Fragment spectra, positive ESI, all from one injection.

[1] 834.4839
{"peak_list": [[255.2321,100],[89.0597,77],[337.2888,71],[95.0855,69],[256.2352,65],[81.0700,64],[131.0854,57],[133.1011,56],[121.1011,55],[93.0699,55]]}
Small ions: 131.0854 C10H11+, 121.1011 C9H13+, 95.0855 C7H11+, 93.0699 C7H9+, 89.0597 C4H9O2+, 81.0700 C6H9+. It comes off at 433 s.

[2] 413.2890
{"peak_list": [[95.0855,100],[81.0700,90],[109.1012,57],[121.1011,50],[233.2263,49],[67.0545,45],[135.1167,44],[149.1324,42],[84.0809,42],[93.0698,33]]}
Precursor loses C6H12O6 to 233.2263. Small ions: 149.1324 C11H17+, 135.1167 C10H15+, 121.1011 C9H13+, 109.1012 C8H13+, 95.0855 C7H11+, 93.0698 C7H9+, 84.0809 C5H10N+, 81.0700 C6H9+, 67.0545 C5H7+. It comes off at 433 s.

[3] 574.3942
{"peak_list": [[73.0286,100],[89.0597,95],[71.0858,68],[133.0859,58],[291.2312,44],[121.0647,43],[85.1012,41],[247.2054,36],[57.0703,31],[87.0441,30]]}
Tentatively CCCCCCCCCc1ccc(OCCOCCOCCOCCOCCOCCOCCC(=O)O)cc1 or a related isomer (C30H52O9, [M+NH4]+). Confidence 0.52. It comes off at 434 s.
Structure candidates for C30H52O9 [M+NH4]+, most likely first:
- CCCCCCCCCc1ccc(OCCOCCOCCOCCOCCOCCOCCC(=O)O)cc1, p=0.21
- CCCCCCCCCc1ccc(OCCOCCOCCOCCOCCOCCOCCOC=O)cc1 (in silico), p=0.05
- something else, p=0.74
Assigned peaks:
- 291.2312 = C19H31O2+
- 247.2054 = C17H27O+
- 121.0647 = C8H9O+
- 89.0597 = C4H9O2+
- 87.0441 = C4H7O2+
- 85.1012 = C6H13+
- 73.0286 = C3H5O2+
- 71.0858 = C5H11+
- 57.0703 = C4H9+

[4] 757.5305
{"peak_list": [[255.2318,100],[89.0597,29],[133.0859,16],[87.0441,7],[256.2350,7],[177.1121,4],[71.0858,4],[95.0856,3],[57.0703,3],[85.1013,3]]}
Likely CCCCCCCCCCCCCC(=O)OCCOCCOCCOCCOCCOCCOCCOCCOCCOCCOCCOCCO or a close isomer (C38H76O14, [M+H]+). Confidence 0.72. It comes off at 434 s.
Structure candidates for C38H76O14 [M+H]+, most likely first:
- CCCCCCCCCCCCCC(=O)OCCOCCOCCOCCOCCOCCOCCOCCOCCOCCOCCOCCO, p=0.72
- something else, p=0.28
Assigned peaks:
- 255.2318 = C16H31O2+
- 89.0597 = C4H9O2+
- 87.0441 = C4H7O2+

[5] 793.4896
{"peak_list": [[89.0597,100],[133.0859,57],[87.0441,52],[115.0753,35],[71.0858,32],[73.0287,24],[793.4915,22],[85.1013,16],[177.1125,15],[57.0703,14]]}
Best ion formula, uncertain: C38H74NaO15+. Another ion of the same compound would help confirm this. Confidence 0.73. It comes off at 434 s.
Assigned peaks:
- 793.4915 = C38H74NaO15+ (precursor)
- 177.1125 = C8H17O4+
- 115.0753 = C6H11O2+
- 89.0597 = C4H9O2+
- 87.0441 = C4H7O2+
- 85.1013 = C6H13+
- 73.0287 = C3H5O2+
- 71.0858 = C5H11+
- 57.0703 = C4H9+

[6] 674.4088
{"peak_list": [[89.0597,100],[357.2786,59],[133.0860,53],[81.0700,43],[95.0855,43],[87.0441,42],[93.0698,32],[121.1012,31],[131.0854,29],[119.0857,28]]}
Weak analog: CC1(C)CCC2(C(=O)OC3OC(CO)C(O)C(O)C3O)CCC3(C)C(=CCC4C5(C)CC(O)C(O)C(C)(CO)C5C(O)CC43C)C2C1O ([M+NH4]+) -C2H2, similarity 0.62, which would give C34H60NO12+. Ranked ion formulas (unconfirmed): C34H60NO12+, score 0.46. Small ions: 131.0854 C10H11+, 121.1012 C9H13+, 119.0857 C9H11+, 95.0855 C7H11+, 93.0698 C7H9+, 89.0597 C4H9O2+, 87.0441 C4H7O2+, 81.0700 C6H9+. It comes off at 434 s.

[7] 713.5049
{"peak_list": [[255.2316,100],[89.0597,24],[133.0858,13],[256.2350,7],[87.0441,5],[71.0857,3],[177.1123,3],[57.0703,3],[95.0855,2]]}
Likely CCCCCCCCCCCCCC(=O)OCCOCCOCCOCCOCCOCCOCCOCCOCCOCCOCCO or a close isomer (C36H72O13, [M+H]+). Confidence 0.72. It comes off at 435 s.
Structure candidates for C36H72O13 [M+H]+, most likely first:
- CCCCCCCCCCCCCC(=O)OCCOCCOCCOCCOCCOCCOCCOCCOCCOCCOCCO, p=0.72
- something else, p=0.28
Assigned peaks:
- 255.2316 = C16H31O2+
- 89.0597 = C4H9O2+
- 87.0441 = C4H7O2+

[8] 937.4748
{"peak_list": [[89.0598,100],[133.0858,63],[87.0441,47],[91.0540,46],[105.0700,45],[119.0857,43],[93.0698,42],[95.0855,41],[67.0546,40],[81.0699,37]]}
Small ions: 119.0857 C9H11+, 105.0700 C8H9+, 95.0855 C7H11+, 93.0698 C7H9+, 91.0540 C7H7+, 89.0598 C4H9O2+, 87.0441 C4H7O2+, 81.0699 C6H9+, 67.0546 C5H7+. It comes off at 435 s.

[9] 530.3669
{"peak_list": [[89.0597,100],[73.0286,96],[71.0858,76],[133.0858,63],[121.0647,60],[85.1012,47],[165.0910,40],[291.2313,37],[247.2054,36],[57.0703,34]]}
Tentatively CCCCCCCCc1ccc(OCCOCCOCCOCCOCCOCCOCC=O)cc1 or a related isomer (C28H48O8, [M+NH4]+). Confidence 0.51. It comes off at 435 s.
Assigned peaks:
- 291.2313 = C19H31O2+
- 247.2054 = C17H27O+
- 165.0910 = C10H13O2+
- 121.0647 = C8H9O+
- 85.1012 = C6H13+
- 73.0286 = C3H5O2+
- 71.0858 = C5H11+
- 57.0703 = C4H9+

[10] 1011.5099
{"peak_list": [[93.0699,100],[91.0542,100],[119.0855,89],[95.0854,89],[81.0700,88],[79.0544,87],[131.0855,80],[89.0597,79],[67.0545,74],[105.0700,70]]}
Best ion formula, uncertain: C49H80NaO20+. Another ion of the same compound would help confirm this. Confidence 0.74. It comes off at 435 s.
Assigned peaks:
- 131.0855 = C10H11+
- 119.0855 = C9H11+
- 105.0700 = C8H9+
- 95.0854 = C7H11+
- 93.0699 = C7H9+
- 91.0542 = C7H7+
- 89.0597 = C4H9O2+
- 81.0700 = C6H9+
- 79.0544 = C6H7+
- 67.0545 = C5H7+

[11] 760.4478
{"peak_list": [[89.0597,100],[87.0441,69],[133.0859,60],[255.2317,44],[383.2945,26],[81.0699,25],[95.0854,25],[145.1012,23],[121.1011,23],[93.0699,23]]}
Small ions: 145.1012 C11H13+, 121.1011 C9H13+, 95.0854 C7H11+, 93.0699 C7H9+, 89.0597 C4H9O2+, 87.0441 C4H7O2+, 81.0699 C6H9+. It comes off at 436 s.

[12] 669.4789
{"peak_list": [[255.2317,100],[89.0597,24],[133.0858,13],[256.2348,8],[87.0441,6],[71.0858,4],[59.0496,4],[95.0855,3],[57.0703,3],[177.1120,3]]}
Ranked ion formulas (unconfirmed): C34H69O12+, score 0.26. Small ions: 89.0597 C4H9O2+, 87.0441 C4H7O2+. It comes off at 436 s.

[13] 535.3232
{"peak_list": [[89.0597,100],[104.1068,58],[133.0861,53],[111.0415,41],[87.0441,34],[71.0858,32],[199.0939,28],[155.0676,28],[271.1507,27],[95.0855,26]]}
Ion C28H48NaO8+, likely [M+Na]+ of C28H48O8; structure open. A better scan would help confirm this. Confidence 0.72. It comes off at 437 s.
Assigned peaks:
- 271.1507 = C12H24NaO5+
- 199.0939 = C8H16NaO4+
- 155.0676 = C6H12NaO3+
- 111.0415 = C4H8NaO2+
- 95.0855 = C7H11+
- 87.0441 = C4H7O2+
- 71.0858 = C5H11+

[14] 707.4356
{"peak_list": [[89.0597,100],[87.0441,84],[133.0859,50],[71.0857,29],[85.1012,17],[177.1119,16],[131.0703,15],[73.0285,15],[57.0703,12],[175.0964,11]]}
Ranked ion formulas (unconfirmed): C39H63O11+, score 0.68. The first would be C39H62O11 as [M+H]+. If C39H63O11+: fragments: 175.0964 C8H15O4+, 131.0703 C6H11O3+, 87.0441 C4H7O2+, 85.1012 C6H13+, 73.0285 C3H5O2+, 71.0857 C5H11+, 57.0703 C4H9+. It comes off at 437 s.

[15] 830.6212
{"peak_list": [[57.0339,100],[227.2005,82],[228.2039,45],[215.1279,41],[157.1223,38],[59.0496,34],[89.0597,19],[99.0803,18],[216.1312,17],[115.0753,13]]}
Small ions: 157.1223 C9H17O2+, 115.0753 C6H11O2+, 89.0597 C4H9O2+, 59.0496 C3H7O+, 57.0339 C3H5O+. It comes off at 438 s.

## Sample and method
Sample origin: Homo sapiens
Instrument: Q Exactive
Study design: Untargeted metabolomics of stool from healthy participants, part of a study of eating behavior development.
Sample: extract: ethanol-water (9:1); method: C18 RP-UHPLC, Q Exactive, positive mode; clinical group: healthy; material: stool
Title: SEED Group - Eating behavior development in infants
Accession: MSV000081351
